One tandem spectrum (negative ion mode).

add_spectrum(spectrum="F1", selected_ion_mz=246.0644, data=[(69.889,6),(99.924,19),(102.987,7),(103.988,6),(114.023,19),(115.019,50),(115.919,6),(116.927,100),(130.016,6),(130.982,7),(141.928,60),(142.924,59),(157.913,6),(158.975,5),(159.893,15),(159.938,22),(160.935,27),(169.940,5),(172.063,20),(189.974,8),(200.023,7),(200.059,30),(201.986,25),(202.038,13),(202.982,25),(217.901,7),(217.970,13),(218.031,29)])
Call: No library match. No confident formula. Neutral losses: CH2O2 to 200.059. The spectrum may be mixed. Eluted at 0.6 min. CE 40.

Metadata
Organism or sample type: Mus musculus
MS platform: Thermo Q Exactive Plus Orbitrap
Preparation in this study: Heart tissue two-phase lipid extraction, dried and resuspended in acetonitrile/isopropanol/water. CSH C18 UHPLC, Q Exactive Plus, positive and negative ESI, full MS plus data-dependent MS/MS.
Method: negative ion mode, reversed phase C18
Genotype: Fgf21 floxed control (wild type)
Material: heart
Time: 3 days post-surgery
Treatment: sham surgery (control)
Project: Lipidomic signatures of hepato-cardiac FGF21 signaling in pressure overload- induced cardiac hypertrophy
